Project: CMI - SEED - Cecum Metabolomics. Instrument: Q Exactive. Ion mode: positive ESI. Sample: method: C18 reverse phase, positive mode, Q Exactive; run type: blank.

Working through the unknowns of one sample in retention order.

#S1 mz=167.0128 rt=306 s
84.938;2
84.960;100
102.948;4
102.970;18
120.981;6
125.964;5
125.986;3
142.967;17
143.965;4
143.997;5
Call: Reads as inorganic or metal-containing ion.

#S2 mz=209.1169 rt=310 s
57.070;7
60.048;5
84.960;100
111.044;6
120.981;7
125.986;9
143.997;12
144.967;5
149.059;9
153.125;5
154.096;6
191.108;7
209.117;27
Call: The ion is C12H17O3+. This scan alone may not settle the call. Much of the strong signal is not assigned to this ion.

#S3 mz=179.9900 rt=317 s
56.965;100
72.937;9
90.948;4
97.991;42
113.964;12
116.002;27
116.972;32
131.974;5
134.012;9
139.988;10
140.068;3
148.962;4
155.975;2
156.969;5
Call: Reads as inorganic or metal-containing ion.

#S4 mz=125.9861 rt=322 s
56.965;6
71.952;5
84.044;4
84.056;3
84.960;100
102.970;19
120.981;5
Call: Reads as calcium adduct ion (CaC3H4NO2+).

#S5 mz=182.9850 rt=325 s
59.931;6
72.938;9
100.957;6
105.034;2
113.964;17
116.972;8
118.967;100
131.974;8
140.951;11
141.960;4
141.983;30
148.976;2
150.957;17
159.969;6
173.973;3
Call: Reads as inorganic or metal-containing ion.

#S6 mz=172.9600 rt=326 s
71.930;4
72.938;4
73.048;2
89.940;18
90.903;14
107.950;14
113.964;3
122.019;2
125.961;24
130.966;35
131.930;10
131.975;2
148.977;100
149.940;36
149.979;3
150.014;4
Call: Reads as inorganic or metal-containing ion.

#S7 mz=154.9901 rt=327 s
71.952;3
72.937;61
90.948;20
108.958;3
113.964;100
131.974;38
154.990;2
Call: Reads as inorganic or metal-containing ion.

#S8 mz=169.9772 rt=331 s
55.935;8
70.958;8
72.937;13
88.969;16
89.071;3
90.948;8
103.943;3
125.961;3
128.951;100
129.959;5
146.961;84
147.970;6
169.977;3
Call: Reads as inorganic or metal-containing ion.

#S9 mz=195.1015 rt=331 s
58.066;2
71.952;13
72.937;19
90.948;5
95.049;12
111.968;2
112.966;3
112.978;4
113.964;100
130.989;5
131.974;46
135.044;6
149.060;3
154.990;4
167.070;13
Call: Likely formula C11H14O3 ([M+H]+, ion C11H15O3+). Much of the strong signal is not assigned to this ion.

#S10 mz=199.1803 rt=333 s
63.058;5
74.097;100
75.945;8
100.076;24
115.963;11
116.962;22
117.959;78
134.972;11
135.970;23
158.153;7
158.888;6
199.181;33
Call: Likely formula C11H22N2O ([M+H]+, ion C11H23N2O+).

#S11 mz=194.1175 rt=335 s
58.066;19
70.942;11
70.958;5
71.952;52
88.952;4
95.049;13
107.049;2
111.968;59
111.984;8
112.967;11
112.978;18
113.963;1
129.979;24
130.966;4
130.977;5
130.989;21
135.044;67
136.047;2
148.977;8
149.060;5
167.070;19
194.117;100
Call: Likely formula C11H16NO2 ([M]+, ion C11H16NO2+). Much of the strong signal is not assigned to this ion.

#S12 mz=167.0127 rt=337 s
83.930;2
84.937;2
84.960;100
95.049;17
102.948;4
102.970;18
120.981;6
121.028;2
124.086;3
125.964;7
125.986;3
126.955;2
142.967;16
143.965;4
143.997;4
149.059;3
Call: Reads as inorganic or metal-containing ion.

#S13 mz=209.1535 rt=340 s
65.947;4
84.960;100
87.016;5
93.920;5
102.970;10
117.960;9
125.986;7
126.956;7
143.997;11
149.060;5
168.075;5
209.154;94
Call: Best ion formula, uncertain: C13H21O2+. The call may need more than this one scan. Much of the strong signal is not assigned to this ion.

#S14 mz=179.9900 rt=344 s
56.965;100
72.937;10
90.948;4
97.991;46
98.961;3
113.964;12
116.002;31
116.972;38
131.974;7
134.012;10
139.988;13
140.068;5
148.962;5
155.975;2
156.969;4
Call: Reads as inorganic or metal-containing ion.

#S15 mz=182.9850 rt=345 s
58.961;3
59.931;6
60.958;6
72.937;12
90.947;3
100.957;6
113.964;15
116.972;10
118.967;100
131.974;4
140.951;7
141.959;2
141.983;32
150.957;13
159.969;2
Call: Reads as inorganic or metal-containing ion.

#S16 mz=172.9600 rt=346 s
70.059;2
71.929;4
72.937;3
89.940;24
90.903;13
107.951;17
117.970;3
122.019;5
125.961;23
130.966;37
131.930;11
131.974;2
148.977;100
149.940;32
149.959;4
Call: Reads as inorganic or metal-containing ion.

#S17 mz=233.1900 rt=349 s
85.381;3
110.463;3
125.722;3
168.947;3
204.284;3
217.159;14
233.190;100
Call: Best ion formula, uncertain: C16H25O+.

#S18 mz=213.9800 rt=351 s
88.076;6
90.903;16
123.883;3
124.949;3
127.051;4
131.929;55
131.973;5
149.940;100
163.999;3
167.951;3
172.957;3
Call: Reads as inorganic or metal-containing ion.

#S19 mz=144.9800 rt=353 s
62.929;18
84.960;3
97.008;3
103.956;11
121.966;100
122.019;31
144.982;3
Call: Reads as inorganic or metal-containing ion.
